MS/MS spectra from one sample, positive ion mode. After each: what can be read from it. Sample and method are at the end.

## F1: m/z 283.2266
58.8977: 724
83.0487: 846 "C5H7O+"
97.0651: 636 "C6H9O+"
109.1008: 999 "C8H13+"
111.0806: 708 "C7H11O+"
113.0959: 672 "C7H13O+"
123.1167: 859 "C9H15+"
135.0806: 957 "C9H11O+"
191.9777: 634
225.1987: 666
Result: Ion formula probably C17H31O3+. Confidence 0.83. The spectrum may be mixed. Retention time: 64 s. CE 30.
Structure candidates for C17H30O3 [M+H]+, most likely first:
Listenolide, CCCCCCCCCCCC=C1C(=O)OC(C)C1O: 16%
not listed: 84%

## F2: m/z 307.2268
51.9618: 484
123.1172: 639 "C9H15+"
219.1385: 821 "C14H19O2+"
244.1357: 568
289.2152: 999 "C19H29O2+"
Result: C19H31O3+; most likely C19H30O3 as [M+H]+. No structure assigned. Confidence 0.73. Retention time: 64 s. CE 30.
Structure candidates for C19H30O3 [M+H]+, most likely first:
Oxandrolone, CC12COC(=O)CC1CCC1C2CCC2(C)C1CCC2(C)O: 32%
CC1(O)CCCC2(C)C1CCC13CC(CCC12)C(C(=O)O)C3: 8%
not listed: 60%

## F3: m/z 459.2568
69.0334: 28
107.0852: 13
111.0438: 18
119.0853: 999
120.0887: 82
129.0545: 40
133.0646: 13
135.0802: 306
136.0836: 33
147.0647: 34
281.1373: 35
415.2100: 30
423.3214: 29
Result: Low-mass fragments fit 135.0802 C9H11O+, 119.0853 C9H11+. Retention time: 65 s. CE 30.

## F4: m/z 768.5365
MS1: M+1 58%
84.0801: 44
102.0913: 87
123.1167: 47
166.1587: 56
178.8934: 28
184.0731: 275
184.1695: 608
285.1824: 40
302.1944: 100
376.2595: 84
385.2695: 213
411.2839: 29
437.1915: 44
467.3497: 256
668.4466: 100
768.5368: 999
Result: Low-mass fragments fit 166.1587 C11H20N+, 123.1167 C9H15+, 102.0913 C5H12NO+. Retention time: 65 s. CE 30.

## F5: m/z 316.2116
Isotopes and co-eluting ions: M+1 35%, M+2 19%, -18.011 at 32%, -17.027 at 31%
102.0912: 971 "C5H12NO+"
123.1166: 284 "C9H15+"
128.1071: 78 "C7H14NO+"
176.0914: 129 "C7H14NO4+"
216.1246: 516
216.1486: 105
266.9193: 72
271.7142: 65
278.1214: 75
316.2119: 999 "C16H30NO5+ (precursor)"
Result: Tentatively COC(=O)CCC(=O)OCCN1C(C)(C)CC(O)CC1(C)C (C16H29NO5, [M+H]+). Class: Fatty Acyls. Confidence 0.59. Retention time: 65 s. CE 30.
Structure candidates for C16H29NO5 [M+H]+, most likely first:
COC(=O)CCC(=O)OCCN1C(C)(C)CC(O)CC1(C)C: 59%
C=C(CC(=O)OC)OOCCN1C(C)(C)CC(O)CC1(C)C: 7%
COC(=O)CCC(=O)OCCN1C(C)(C)CCC(O)C1(C)C: 5%
not listed: 29%

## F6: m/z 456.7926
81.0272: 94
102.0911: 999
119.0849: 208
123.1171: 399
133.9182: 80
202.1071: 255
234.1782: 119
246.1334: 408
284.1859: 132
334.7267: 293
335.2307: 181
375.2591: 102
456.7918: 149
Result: Low-mass fragments fit 119.0849 C9H11+, 102.0911 C5H12NO+. Retention time: 65 s. CE 30.

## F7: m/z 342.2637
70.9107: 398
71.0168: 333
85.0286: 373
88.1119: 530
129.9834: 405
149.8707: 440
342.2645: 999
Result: Ion formula C19H36NO4+; adduct and structure open. A better scan would help confirm this. Retention time: 65 s. CE 30.

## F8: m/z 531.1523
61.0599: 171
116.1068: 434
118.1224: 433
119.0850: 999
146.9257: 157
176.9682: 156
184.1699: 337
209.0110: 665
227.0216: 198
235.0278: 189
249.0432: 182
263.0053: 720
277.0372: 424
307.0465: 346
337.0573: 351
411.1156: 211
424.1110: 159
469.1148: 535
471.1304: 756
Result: Losses from the precursor: C2H4O2 to 471.1304. Low-mass fragments fit 119.0850 C9H11+, 118.1224 C6H16NO+, 116.1068 C6H14NO+. Retention time: 66 s. CE 30.

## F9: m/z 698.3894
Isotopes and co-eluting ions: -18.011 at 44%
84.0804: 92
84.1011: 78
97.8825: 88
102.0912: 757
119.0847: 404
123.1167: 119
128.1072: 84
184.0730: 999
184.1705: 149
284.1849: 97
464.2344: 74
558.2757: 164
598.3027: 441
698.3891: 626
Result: Low-mass fragments fit 128.1072 C7H14NO+, 123.1167 C9H15+, 102.0912 C5H12NO+, 84.0804 C5H10N+. Retention time: 66 s. CE 30.

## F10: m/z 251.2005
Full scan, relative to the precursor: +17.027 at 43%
79.0538: 572 "C6H7+"
81.0699: 933 "C6H9+"
109.1011: 999 "C8H13+"
151.1117: 725 "C10H15O+"
165.9284: 544
178.1861: 498
251.1993: 616 "C16H27O2+ (precursor)"
Result: Ion formula probably C16H27O2+. Confidence 0.86. Retention time: 66 s. CE 30.
Structure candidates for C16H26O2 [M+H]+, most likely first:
COC1(C2=CCC(CO)=CC2)CCC(C)C1(C)C: 12%
Methyl isodrimeninol, COC1OCC2=CCC3C(C)(C)CCCC3(C)C21: 11%
CC1CC=CCC1C(O)C1(CO)CC=CCC1C: 11%
CC1CC(C)C(C(=O)OC2(C)CC3CCC2C3)C1: 4%
not listed: 62%

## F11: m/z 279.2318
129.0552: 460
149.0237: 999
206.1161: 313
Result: Ion formula probably C18H31O2+. Another ion of the same compound would help confirm this. Much of the strong signal is not assigned to this ion. The spectrum may be mixed. Retention time: 66 s. CE 30.

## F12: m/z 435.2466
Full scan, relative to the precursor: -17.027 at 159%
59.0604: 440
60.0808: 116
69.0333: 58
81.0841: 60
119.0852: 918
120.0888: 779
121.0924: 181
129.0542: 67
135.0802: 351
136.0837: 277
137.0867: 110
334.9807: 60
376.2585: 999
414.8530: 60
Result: Low-mass fragments fit 135.0802 C9H11O+, 129.0542 C6H9O3+, 119.0852 C9H11+, 69.0333 C4H5O+, 60.0808 C3H10N+, 59.0604 C2H7N2+. Retention time: 67 s. CE 30.

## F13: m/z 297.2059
107.0859: 72 "C8H11+"
108.8926: 68
109.1005: 127 "C8H13+"
111.0805: 96 "C7H11O+"
133.0646: 999 "C9H9O+"
161.1329: 72 "C12H17+"
238.1936: 68
279.2335: 103
Result: Ion formula probably C17H29O4+. A better scan would help confirm this. Confidence 0.76. Retention time: 67 s. CE 30.
Structure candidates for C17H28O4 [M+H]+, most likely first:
10-Deoxymethynolide, CCC1OC(=O)C(C)C(O)C(C)CC(C)C(=O)C=CC1C: 22%
CC1CCC2C(C)C(C)OC3COC4(C)CCC1C32OO4: 7%
CCCC1C(=O)C(C(=O)OC)C(C(C)C)C(C(C)C)C1=O: 3%
not listed: 68%

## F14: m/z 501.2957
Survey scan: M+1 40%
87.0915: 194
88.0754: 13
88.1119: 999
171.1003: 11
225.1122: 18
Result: Formula candidates: C28H41N2O6+, score 0.83. Assuming C28H41N2O6+: assigned ions: 88.1119 C5H14N+, 87.0915 C4H11N2+. Retention time: 67 s. CE 30.

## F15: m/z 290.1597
50.9563: 276
87.9371: 273
98.0957: 306 "C6H12N+"
116.8365: 301
127.0753: 504 "C7H11O2+"
139.1121: 329 "C9H15O+"
166.1237: 512
169.0862: 999 "C9H13O3+"
213.1050: 271
Result: Ion formula probably C13H24NO6+. A better scan would help confirm this. Confidence 0.88. The spectrum may be mixed. Retention time: 67 s. CE 30.
Structure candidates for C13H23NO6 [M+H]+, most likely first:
diethyl 2-[(2S)-4-methyl-1-nitropentan-2-yl]propanedioate, CCOC(=O)C(C(=O)OCC)C(CC(C)C)C[N+](=O)[O-]: 21%
not listed: 79%

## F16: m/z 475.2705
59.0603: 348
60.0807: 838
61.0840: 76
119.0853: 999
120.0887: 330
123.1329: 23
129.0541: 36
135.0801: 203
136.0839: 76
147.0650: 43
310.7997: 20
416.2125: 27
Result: Formula candidates: C28H35N4O3+, score 0.27. Low-mass fragments fit 135.0801 C9H11O+, 119.0853 C9H11+, 60.0807 C3H10N+, 59.0603 C2H7N2+. The spectrum may be mixed. Retention time: 67 s. CE 30.

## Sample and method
Organism: Caenorhabditis elegans
Acquired on: Thermo Orbitrap ID-X Tribrid
Material: whole worms (day 1 adults)
Time: day 1 adult
Medium: NGM plates with OP50, 51 mM NaCl
Genotype: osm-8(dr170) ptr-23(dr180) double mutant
Method: positive mode lipidomics, C18
This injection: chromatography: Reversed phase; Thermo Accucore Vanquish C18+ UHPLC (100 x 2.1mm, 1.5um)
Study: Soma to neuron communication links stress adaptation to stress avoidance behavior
